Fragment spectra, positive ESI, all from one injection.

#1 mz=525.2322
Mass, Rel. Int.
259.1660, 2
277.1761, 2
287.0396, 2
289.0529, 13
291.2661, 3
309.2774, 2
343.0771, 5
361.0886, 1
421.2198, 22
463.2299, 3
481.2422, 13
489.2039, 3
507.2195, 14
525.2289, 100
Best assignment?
C24H38NaO11+; most likely C24H38O11 as [M+Na]+. No structure assigned. Retention 4.9 min.
Peak assignments: 259.1660: C15H24NaO2+; 287.0396: C11H11O9+; 289.0529: C9H14NaO9+; 421.2198: C21H34NaO7+; 463.2299: C23H36NaO8+ loss of CH2O3; 481.2422: C23H38NaO9+ loss of CO2; 507.2195: C24H36NaO10+ loss of H2O; 525.2289: C24H38NaO11+ precursor

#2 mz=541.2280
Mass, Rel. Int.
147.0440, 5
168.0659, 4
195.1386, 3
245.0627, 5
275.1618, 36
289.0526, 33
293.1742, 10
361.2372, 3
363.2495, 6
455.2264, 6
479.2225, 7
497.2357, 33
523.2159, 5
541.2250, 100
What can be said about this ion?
Tentative composition C24H38NaO12+. Retention 4.9 min.
Peak assignments: 147.0440: C9H7O2+; 195.1386: C12H19O2+; 245.0627: C8H14NaO7+; 275.1618: C15H24NaO3+; 289.0526: C9H14NaO9+; 363.2495: C20H36NaO4+; 455.2264: C21H36NaO9+ loss of C3H2O3; 497.2357: C23H38NaO10+ loss of CO2; 523.2159: C24H36NaO11+ loss of H2O; 541.2250: C24H38NaO12+ precursor

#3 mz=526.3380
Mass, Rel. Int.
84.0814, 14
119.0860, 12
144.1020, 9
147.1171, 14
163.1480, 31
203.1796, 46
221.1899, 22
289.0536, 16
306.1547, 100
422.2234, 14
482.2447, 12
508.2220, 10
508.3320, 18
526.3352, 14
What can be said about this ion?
Tentative composition C28H48NO8+. Retention 4.9 min.
Peak assignments: 84.0814: C5H10N+; 119.0860: C9H11+; 144.1020: C7H14NO2+; 147.1171: C11H15+; 163.1480: C12H19+; 203.1796: C15H23+; 221.1899: C15H25O+; 306.1547: C13H24NO7+; 526.3352: C28H48NO8+ precursor

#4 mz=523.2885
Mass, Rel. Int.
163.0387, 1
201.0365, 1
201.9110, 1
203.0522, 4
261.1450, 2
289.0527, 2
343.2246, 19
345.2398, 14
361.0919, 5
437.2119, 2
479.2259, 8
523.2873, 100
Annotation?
Tentative composition C26H44NaO9+. Retention 4.9 min.
Peak assignments: 163.0387: C9H7O3+; 201.0365: C6H10NaO6+; 203.0522: C6H12NaO6+; 289.0527: C9H14NaO9+; 343.2246: C20H32NaO3+; 345.2398: C20H34NaO3+; 479.2259: C23H36NaO9+ loss of C3H8; 523.2873: C26H44NaO9+ precursor

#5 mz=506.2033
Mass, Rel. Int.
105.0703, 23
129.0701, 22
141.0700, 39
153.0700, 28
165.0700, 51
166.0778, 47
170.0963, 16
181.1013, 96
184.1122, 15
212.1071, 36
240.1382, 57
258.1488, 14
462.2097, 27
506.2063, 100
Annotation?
Formula candidates: C25H32NO10+, score 0.48. Small ions: 170.0963 C12H12N+, 141.0700 C11H9+, 129.0701 C10H9+, 105.0703 C8H9+. Retention 4.9 min.

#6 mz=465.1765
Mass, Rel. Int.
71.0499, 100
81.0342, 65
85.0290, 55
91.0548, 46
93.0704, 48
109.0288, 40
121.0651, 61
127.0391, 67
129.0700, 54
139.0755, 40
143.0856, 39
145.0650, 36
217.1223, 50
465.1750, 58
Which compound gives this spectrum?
C23H29O10+; most likely C23H28O10 as [M+H]+. No structure assigned. Retention 4.9 min.
Peak assignments: 71.0499: C4H7O+; 81.0342: C5H5O+; 85.0290: C4H5O2+; 91.0548: C7H7+; 93.0704: C7H9+; 109.0288: C6H5O2+; 121.0651: C8H9O+; 127.0391: C6H7O3+; 129.0700: C10H9+; 139.0755: C8H11O2+; 143.0856: C11H11+; 145.0650: C10H9O+; 217.1223: C14H17O2+; 465.1750: C23H29O10+ precursor

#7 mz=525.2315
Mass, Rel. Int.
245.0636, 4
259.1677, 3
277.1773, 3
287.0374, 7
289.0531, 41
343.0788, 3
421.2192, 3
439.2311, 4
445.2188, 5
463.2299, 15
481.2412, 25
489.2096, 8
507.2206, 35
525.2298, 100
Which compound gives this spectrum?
C24H38NaO11+; most likely C24H38O11 as [M+Na]+. No structure assigned. Retention 5.0 min.
Peak assignments: 245.0636: C8H14NaO7+; 259.1677: C15H24NaO2+; 277.1773: C15H26NaO3+; 287.0374: C9H12NaO9+; 289.0531: C9H14NaO9+; 421.2192: C21H34NaO7+; 439.2311: C21H36NaO8+ loss of C3H2O3; 445.2188: C23H34NaO7+ loss of CH4O4; 463.2299: C23H36NaO8+ loss of CH2O3; 481.2412: C23H38NaO9+ loss of CO2; 507.2206: C24H36NaO10+ loss of H2O; 525.2298: C24H38NaO11+ precursor

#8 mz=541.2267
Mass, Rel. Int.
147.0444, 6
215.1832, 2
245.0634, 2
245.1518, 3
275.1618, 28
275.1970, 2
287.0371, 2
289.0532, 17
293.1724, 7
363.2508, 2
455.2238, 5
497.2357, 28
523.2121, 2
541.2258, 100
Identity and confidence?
Tentative composition C24H38NaO12+. Retention 5.0 min.
Peak assignments: 147.0444: C9H7O2+; 245.0634: C8H14NaO7+; 245.1518: C14H22NaO2+; 275.1618: C15H24NaO3+; 275.1970: C16H28NaO2+; 287.0371: C9H12NaO9+; 289.0532: C9H14NaO9+; 293.1724: C15H26NaO4+; 363.2508: C20H36NaO4+; 455.2238: C21H36NaO9+ loss of C3H2O3; 497.2357: C23H38NaO10+ loss of CO2; 541.2258: C24H38NaO12+ precursor

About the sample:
Species: Cirsium pitcheri
Acquired on: Orbitrap Fusion
Run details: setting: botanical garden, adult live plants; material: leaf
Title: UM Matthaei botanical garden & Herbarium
Keywords: Plant peptides
